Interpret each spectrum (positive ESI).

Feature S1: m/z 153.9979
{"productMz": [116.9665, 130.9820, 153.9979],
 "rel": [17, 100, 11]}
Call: Reads as inorganic or metal-containing ion. (p = 0.80). Eluted at 39 s.

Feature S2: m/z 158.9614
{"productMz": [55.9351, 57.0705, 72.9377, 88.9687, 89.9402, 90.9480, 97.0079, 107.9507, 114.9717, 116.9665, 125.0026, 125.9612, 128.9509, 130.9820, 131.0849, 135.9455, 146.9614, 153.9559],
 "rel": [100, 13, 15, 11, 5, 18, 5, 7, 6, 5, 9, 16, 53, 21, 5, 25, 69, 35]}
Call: Reads as inorganic or metal-containing ion. (p = 0.80). Eluted at 40 s.

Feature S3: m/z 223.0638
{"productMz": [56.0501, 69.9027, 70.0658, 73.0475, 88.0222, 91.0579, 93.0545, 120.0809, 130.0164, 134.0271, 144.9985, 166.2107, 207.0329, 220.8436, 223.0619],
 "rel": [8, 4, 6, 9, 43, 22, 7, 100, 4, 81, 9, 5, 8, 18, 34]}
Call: By mass alone: 120.0809 C8H10N+, 93.0545 C3H9O3+, 70.0658 C4H8N+, 56.0501 C3H6N+. Eluted at 24 s.

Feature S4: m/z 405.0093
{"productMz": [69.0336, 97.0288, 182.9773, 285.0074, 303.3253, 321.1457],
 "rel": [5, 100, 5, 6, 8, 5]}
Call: Tentatively Uridine 5'-diphosphate, O=c1ccn(C2OC(COP(=O)(O)OP(=O)(O)O)C(O)C2O)c(=O)[nH]1 (C9H14N2O12P2, [M+H]+). (p = 0.62). Eluted at 25 s.
Peak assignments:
69.0336 C4H5O+
97.0288 C5H5O2+
Structure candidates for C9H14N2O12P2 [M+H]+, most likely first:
Uridine 5'-diphosphate, O=c1ccn(C2OC(COP(=O)(O)OP(=O)(O)O)C(O)C2O)c(=O)[nH]1 (0.62)
O=c1ccn(C2OC(COP(=O)(O)O)C(OP(=O)(O)O)C2O)c(=O)[nH]1 (0.11)
O=c1cc(P(=O)(O)O)n(C2OC(COP(=O)(O)O)C(O)C2O)c(=O)[nH]1 (0.06)
O=c1ccn(C2OC(CO)C(OP(=O)(O)OP(=O)(O)O)C2O)c(=O)[nH]1 (0.03)
not listed (0.18)

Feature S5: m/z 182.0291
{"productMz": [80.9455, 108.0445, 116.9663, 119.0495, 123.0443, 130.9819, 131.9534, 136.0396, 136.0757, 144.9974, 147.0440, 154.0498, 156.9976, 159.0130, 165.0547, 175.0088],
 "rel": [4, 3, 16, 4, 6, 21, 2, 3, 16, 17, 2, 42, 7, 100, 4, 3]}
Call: Reads as inorganic or metal-containing ion. A better scan would help confirm this. (p = 0.78). Eluted at 25 s.

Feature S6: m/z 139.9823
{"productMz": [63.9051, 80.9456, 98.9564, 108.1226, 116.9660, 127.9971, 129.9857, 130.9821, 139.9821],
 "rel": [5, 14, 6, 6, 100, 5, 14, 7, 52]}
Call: Reads as inorganic or metal-containing ion. (p = 0.80). Eluted at 39 s.

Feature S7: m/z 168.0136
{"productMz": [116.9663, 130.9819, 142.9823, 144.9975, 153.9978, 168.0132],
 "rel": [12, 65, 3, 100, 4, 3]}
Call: Reads as inorganic or metal-containing ion. A better scan would help confirm this. (p = 0.78). Eluted at 36 s.

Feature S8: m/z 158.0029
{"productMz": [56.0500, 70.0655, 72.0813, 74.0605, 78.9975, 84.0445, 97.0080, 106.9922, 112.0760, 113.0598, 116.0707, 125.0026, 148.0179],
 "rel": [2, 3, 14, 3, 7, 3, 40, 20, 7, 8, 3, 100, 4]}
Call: No annotation. Eluted at 28 s.

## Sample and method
Organisms in the study include: Botrytis cinerea, Bacillus subtilis
Mass spectrometer: Q Exactive HF
Run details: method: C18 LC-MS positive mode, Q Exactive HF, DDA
Project: Botrytis-Bacillus - Interaction
